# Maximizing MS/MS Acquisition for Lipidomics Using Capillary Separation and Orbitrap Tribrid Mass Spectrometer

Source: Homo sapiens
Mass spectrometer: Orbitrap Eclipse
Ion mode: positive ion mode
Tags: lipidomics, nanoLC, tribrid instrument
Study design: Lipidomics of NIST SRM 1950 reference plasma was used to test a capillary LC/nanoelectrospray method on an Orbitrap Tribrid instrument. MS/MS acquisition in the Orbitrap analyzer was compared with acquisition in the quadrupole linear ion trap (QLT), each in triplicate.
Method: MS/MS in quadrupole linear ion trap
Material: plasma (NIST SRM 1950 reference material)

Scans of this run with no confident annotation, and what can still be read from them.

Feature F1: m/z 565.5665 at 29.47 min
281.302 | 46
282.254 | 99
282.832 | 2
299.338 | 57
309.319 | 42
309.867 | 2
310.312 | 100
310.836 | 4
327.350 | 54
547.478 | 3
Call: Ion formula C36H73N2O2+; adduct and structure open. A better scan would help confirm this.

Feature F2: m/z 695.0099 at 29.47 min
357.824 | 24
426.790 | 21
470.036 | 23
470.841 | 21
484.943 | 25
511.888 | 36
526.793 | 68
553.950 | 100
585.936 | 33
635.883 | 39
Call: Likely inorganic or metal-containing ion.

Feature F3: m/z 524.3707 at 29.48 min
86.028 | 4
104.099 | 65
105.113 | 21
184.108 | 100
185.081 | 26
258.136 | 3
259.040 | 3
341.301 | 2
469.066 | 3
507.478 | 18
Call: Best ion formula, uncertain: C26H55NO7P+.
Annotated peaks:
  185.081 C9H13O4+

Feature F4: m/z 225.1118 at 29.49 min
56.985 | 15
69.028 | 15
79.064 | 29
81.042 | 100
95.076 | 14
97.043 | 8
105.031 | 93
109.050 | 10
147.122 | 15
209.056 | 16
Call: Ion formula C12H17O4+; adduct and structure open. A better scan would help confirm this.

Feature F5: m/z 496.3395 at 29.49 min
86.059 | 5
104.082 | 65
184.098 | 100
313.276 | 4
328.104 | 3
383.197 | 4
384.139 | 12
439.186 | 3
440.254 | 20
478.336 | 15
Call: Ion formula C24H51NO7P+; adduct and structure open. A better scan would help confirm this.

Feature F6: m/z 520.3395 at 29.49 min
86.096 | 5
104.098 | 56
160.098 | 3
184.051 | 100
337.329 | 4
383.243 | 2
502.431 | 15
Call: Best ion formula, uncertain: C26H51NO7P+.
Annotated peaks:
  86.096 C5H12N+

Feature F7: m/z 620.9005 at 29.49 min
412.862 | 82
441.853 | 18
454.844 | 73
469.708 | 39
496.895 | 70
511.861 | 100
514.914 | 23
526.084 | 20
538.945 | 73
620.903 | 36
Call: Likely inorganic or metal-containing ion.

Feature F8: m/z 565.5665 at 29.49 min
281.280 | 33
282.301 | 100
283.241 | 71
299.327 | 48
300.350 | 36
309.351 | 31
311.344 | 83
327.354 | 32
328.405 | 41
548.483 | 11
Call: Ion formula C36H73N2O2+; adduct and structure open. A better scan would help confirm this.

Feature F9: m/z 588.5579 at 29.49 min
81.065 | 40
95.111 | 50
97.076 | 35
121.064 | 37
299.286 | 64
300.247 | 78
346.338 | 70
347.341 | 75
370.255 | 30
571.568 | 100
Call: No confident formula. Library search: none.

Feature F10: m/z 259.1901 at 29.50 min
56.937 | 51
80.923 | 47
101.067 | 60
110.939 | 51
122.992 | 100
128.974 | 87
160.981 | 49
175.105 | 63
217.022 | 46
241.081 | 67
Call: No confident formula. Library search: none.

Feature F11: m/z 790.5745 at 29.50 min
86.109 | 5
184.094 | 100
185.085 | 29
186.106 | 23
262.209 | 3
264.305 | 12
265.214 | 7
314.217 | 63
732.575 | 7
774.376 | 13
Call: Best ion formula, uncertain: C46H81NO7P+.

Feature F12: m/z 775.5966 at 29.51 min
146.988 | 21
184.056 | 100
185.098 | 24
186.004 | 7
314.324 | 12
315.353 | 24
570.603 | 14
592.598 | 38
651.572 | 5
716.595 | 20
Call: Ion formula C42H84N2O8P+; adduct and structure open.

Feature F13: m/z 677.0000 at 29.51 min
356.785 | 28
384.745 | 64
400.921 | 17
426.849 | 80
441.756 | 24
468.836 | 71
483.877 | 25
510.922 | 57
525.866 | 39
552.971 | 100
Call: Likely inorganic or metal-containing ion.

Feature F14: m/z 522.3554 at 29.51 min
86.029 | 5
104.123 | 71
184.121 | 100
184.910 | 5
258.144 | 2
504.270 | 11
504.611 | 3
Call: Ion formula C26H53NO7P+; adduct and structure open. A better scan would help confirm this. Much of the strong signal is not assigned to this ion.

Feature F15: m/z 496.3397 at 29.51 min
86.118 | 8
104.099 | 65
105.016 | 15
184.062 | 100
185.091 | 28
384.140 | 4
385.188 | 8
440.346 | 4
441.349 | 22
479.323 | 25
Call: Ion formula C24H51NO7P+; adduct and structure open. A better scan would help confirm this. Much of the strong signal is not assigned to this ion.
